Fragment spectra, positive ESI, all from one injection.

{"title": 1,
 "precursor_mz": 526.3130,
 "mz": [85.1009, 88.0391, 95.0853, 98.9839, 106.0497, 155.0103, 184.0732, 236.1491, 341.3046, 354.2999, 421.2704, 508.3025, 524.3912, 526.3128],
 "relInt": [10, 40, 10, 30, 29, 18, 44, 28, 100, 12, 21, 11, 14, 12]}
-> A weak lead: LPS 18:0, C24H48NO9P, [M+H]+. tR 826 s.

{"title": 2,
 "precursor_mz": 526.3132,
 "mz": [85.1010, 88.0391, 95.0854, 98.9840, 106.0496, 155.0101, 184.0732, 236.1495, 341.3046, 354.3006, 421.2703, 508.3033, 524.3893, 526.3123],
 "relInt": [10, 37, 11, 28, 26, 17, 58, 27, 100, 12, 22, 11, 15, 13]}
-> Fragment formulas: 341.3046 C21H41O3+, 184.0732 C5H15NO4P+. A weak lead: LPS 18:0, C24H48NO9P, [M+H]+. tR 827 s.

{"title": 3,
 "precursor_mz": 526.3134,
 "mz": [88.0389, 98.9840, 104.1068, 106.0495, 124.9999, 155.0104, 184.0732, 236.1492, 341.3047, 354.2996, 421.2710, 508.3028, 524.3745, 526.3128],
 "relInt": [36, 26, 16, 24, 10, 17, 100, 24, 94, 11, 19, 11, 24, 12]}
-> Peaks explained: 341.3047 C21H41O3+, 184.0732 C5H15NO4P+. A weak lead: LPS 18:0, C24H48NO9P, [M+H]+. tR 828 s.

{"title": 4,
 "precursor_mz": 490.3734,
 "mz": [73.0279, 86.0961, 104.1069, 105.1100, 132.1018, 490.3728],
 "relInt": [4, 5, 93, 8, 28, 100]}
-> Fragments: 132.1018 C6H14NO2+, 104.1069 C5H14NO+, 86.0961 C5H12N+, 73.0279 C3H5O2+. Likely LDGCC 16:0, CCCCCCCCCCCCCCCC(=O)OCC(O)COC(OCC[N+](C)(C)C)C(=O)[O-] or a close isomer (C26H51NO7, [M+H]+). tR 830 s.
Ranked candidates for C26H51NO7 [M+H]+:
LDGCC 16:0, CCCCCCCCCCCCCCCC(=O)OCC(O)COC(OCC[N+](C)(C)C)C(=O)[O-]: 84%
not listed: 16%

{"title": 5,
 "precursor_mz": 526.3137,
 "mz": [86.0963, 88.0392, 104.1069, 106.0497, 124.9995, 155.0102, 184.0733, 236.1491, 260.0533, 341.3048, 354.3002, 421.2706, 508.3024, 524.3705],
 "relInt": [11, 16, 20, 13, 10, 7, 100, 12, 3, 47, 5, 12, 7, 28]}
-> A weak lead: LPS 18:0, C24H48NO9P, [M+H]+. tR 830 s.

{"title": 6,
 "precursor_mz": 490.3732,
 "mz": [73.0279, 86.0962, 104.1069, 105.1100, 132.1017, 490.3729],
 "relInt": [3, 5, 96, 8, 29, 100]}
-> Likely LDGCC 16:0, CCCCCCCCCCCCCCCC(=O)OCC(O)COC(OCC[N+](C)(C)C)C(=O)[O-] or a close isomer (C26H51NO7, [M+H]+). tR 831 s.
Ranked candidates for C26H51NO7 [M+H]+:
LDGCC 16:0, CCCCCCCCCCCCCCCC(=O)OCC(O)COC(OCC[N+](C)(C)C)C(=O)[O-]: 84%
not listed: 16%

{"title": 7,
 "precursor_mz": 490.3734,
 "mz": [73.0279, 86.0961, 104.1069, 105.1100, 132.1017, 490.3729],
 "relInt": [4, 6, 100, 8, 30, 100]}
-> Likely LDGCC 16:0, CCCCCCCCCCCCCCCC(=O)OCC(O)COC(OCC[N+](C)(C)C)C(=O)[O-] or a close isomer (C26H51NO7, [M+H]+). tR 833 s.
Ranked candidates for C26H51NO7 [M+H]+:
LDGCC 16:0, CCCCCCCCCCCCCCCC(=O)OCC(O)COC(OCC[N+](C)(C)C)C(=O)[O-]: 84%
not listed: 16%

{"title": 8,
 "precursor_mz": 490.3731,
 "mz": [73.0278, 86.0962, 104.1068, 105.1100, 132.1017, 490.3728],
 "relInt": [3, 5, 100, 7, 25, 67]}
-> Likely LDGCC 16:0, CCCCCCCCCCCCCCCC(=O)OCC(O)COC(OCC[N+](C)(C)C)C(=O)[O-] or a close isomer (C26H51NO7, [M+H]+). tR 845 s.
Ranked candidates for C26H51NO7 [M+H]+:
LDGCC 16:0, CCCCCCCCCCCCCCCC(=O)OCC(O)COC(OCC[N+](C)(C)C)C(=O)[O-]: 84%
not listed: 16%

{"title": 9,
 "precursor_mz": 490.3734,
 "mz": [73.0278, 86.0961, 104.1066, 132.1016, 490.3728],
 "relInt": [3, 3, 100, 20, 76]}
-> Likely LDGCC 16:0, CCCCCCCCCCCCCCCC(=O)OCC(O)COC(OCC[N+](C)(C)C)C(=O)[O-] or a close isomer (C26H51NO7, [M+H]+). tR 847 s.
Ranked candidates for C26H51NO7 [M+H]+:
LDGCC 16:0, CCCCCCCCCCCCCCCC(=O)OCC(O)COC(OCC[N+](C)(C)C)C(=O)[O-]: 84%
not listed: 16%

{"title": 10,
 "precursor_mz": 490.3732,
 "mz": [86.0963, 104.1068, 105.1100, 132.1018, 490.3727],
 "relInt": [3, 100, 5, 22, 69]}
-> Assigned ions: 132.1018 C6H14NO2+, 104.1068 C5H14NO+. Likely LDGCC 16:0, CCCCCCCCCCCCCCCC(=O)OCC(O)COC(OCC[N+](C)(C)C)C(=O)[O-] or a close isomer (C26H51NO7, [M+H]+). tR 848 s.
Ranked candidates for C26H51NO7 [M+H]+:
LDGCC 16:0, CCCCCCCCCCCCCCCC(=O)OCC(O)COC(OCC[N+](C)(C)C)C(=O)[O-]: 84%
not listed: 16%

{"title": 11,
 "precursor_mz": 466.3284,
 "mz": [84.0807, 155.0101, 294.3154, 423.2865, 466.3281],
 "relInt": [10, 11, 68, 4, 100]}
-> Peaks explained: 423.2865 C21H44O6P+, 294.3154 C20H40N+, 155.0101 C3H8O5P+, 84.0807 C5H10N+. Likely the lipid LPE O-18:1 (C23H48NO6P, [M+H]+). tR 849 s.

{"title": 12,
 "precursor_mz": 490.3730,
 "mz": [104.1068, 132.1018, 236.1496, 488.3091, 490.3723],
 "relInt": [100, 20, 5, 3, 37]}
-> Peaks explained: 236.1496 C10H22NO5+, 132.1018 C6H14NO2+, 104.1068 C5H14NO+. Likely LDGCC 16:0, CCCCCCCCCCCCCCCC(=O)OCC(O)COC(OCC[N+](C)(C)C)C(=O)[O-] or a close isomer (C26H51NO7, [M+H]+). tR 860 s.
Ranked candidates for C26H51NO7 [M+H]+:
LDGCC 16:0, CCCCCCCCCCCCCCCC(=O)OCC(O)COC(OCC[N+](C)(C)C)C(=O)[O-]: 81%
not listed: 19%

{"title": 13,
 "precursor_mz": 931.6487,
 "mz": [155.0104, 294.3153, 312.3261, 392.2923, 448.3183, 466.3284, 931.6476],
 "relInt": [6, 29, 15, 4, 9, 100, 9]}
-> Assigned ions: 312.3261 C20H42NO+, 294.3153 C20H40N+, 155.0104 C3H8O5P+. Tentative composition C46H97N2O12P2+. tR 867 s.

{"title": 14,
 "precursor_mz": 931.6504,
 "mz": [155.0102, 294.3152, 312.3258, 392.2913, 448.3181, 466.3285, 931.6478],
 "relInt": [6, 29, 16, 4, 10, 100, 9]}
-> Tentative composition C46H97N2O12P2+. tR 868 s.

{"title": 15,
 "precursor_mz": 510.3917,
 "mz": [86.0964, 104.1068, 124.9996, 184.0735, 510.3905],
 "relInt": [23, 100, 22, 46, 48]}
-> Assigned ions: 184.0735 C5H15NO4P+, 124.9996 C2H6O4P+, 104.1068 C5H14NO+, 86.0964 C5H12N+. Likely the lipid LPC O-18:0 (C26H56NO6P, [M+H]+). tR 899 s.

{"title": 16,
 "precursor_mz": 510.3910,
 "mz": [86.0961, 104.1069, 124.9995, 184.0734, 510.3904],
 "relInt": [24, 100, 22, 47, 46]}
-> Likely the lipid LPC O-18:0 (C26H56NO6P, [M+H]+). tR 900 s.

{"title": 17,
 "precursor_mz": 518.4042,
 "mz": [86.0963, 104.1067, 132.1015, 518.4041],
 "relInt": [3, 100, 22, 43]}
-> Tentatively LDGCC 18:0, CCCCCCCCCCCCCCCCCC(=O)OCC(O)COC(OCC[N+](C)(C)C)C(=O)[O-] or a related isomer (C28H55NO7, [M+H]+). tR 913 s.
Ranked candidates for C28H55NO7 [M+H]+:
LDGCC 18:0, CCCCCCCCCCCCCCCCCC(=O)OCC(O)COC(OCC[N+](C)(C)C)C(=O)[O-]: 61%
not listed: 39%

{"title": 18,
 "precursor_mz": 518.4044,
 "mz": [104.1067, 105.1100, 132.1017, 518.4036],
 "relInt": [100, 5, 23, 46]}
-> Tentatively LDGCC 18:0, CCCCCCCCCCCCCCCCCC(=O)OCC(O)COC(OCC[N+](C)(C)C)C(=O)[O-] or a related isomer (C28H55NO7, [M+H]+). tR 915 s.
Ranked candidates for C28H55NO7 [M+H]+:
LDGCC 18:0, CCCCCCCCCCCCCCCCCC(=O)OCC(O)COC(OCC[N+](C)(C)C)C(=O)[O-]: 63%
not listed: 37%

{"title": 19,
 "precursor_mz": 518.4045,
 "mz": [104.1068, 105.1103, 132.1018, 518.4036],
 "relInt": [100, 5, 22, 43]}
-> Fragment formulas: 132.1018 C6H14NO2+, 104.1068 C5H14NO+. Tentatively LDGCC 18:0, CCCCCCCCCCCCCCCCCC(=O)OCC(O)COC(OCC[N+](C)(C)C)C(=O)[O-] or a related isomer (C28H55NO7, [M+H]+). tR 916 s.
Ranked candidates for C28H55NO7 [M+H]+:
LDGCC 18:0, CCCCCCCCCCCCCCCCCC(=O)OCC(O)COC(OCC[N+](C)(C)C)C(=O)[O-]: 63%
not listed: 37%

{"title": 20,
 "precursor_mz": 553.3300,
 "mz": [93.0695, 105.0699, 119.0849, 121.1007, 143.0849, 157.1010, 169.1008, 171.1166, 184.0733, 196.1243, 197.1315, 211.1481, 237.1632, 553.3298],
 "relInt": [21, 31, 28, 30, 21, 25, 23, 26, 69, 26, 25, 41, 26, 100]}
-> Formula candidates: C37H45O4+ (100% of fragment height). The first would be C37H44O4 as [M+H]+. Small ions: 171.1166 C13H15+, 169.1008 C13H13+, 157.1010 C12H13+, 143.0849 C11H11+, 121.1007 C9H13+, 119.0849 C9H11+, 105.0699 C8H9+, 93.0695 C7H9+. tR 919 s.

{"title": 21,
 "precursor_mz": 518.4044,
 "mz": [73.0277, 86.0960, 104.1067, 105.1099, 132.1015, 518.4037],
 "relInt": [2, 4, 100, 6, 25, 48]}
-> Peaks explained: 132.1015 C6H14NO2+, 104.1067 C5H14NO+. Tentatively LDGCC 18:0, CCCCCCCCCCCCCCCCCC(=O)OCC(O)COC(OCC[N+](C)(C)C)C(=O)[O-] or a related isomer (C28H55NO7, [M+H]+). tR 927 s.
Ranked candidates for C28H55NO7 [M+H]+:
LDGCC 18:0, CCCCCCCCCCCCCCCCCC(=O)OCC(O)COC(OCC[N+](C)(C)C)C(=O)[O-]: 61%
not listed: 39%

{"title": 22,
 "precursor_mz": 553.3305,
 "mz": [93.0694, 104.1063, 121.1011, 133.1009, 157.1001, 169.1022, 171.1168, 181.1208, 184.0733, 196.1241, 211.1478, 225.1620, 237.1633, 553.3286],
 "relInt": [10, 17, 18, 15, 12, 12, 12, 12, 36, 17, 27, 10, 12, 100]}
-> Small ions: 171.1168 C13H15+, 157.1001 C12H13+, 133.1009 C10H13+, 121.1011 C9H13+, 104.1063 C5H14NO+, 93.0694 C7H9+. tR 960 s.

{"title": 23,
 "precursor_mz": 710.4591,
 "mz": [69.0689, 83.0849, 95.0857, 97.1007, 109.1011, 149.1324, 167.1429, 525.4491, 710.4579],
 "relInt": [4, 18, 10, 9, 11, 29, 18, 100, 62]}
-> Tentative composition C35H69NO11P+. tR 970 s.

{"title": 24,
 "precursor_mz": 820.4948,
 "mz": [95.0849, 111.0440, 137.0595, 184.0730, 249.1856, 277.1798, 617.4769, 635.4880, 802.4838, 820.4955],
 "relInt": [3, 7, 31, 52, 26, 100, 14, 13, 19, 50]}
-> Precursor loses H2O to 802.4838. Small ions: 111.0440 C6H7O2+. tR 979 s.

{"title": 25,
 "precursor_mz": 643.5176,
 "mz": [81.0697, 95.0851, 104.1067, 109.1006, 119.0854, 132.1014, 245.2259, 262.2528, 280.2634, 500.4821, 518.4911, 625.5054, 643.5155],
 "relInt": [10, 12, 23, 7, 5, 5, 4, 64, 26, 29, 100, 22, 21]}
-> Main product ions: 518.4911 C34H64NO2+, 500.4821 C34H62NO+, 262.2528 C18H32N+. C36H72N2O5P+; most likely C36H71N2O5P as [M+H]+. No structure assigned. tR 983 s.
Ranked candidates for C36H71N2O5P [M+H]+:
CCCCCCCCCC=CCCC=CC(O)C(COP(=O)(O)CCN)NC(=O)CCCCCCCCCCCCCCC: 57%
not listed: 43%

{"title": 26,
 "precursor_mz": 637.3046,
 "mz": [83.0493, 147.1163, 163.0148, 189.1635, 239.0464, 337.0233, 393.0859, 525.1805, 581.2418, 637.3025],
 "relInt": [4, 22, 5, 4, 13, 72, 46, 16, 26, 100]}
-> Tentatively CC(C)(C)c1ccc(OP2(=O)OCC3(CO2)COP(=O)(Oc2ccc(C(C)(C)C)cc2C(C)(C)C)OC3)c(C(C)(C)C)c1 (C33H50O8P2, [M+H]+). tR 997 s.
Ranked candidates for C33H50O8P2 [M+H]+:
CC(C)(C)c1ccc(OP2(=O)OCC3(CO2)COP(=O)(Oc2ccc(C(C)(C)C)cc2C(C)(C)C)OC3)c(C(C)(C)C)c1: 63%
not listed: 37%

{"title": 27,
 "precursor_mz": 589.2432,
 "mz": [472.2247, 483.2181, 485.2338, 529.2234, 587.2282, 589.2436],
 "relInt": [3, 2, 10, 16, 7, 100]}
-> Formula candidates: C34H37O9+ (100% of fragment height). Precursor loses C2H4O2 to 529.2234. tR 1000 s.

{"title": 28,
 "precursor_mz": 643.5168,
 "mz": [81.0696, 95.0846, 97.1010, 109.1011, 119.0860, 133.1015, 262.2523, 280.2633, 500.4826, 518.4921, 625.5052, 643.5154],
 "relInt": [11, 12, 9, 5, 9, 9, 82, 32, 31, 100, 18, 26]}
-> C36H72N2O5P+; most likely C36H71N2O5P as [M+H]+. No structure assigned. tR 1003 s.
Ranked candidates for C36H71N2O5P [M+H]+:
CCCCCCCCCC=CCCC=CC(O)C(COP(=O)(O)CCN)NC(=O)CCCCCCCCCCCCCCC: 57%
not listed: 43%

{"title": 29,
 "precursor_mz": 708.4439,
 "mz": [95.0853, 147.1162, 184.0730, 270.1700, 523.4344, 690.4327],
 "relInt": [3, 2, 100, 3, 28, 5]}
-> A weak lead: PS 29:1;O, C35H66NO11P, [M+H]+. tR 1003 s.

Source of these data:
Species: Orbicella faveolata
Acquired on: impact II
Preparation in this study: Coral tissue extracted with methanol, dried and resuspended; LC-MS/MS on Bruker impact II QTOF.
Material: coral tissue extract
Time: Fall
Dataset: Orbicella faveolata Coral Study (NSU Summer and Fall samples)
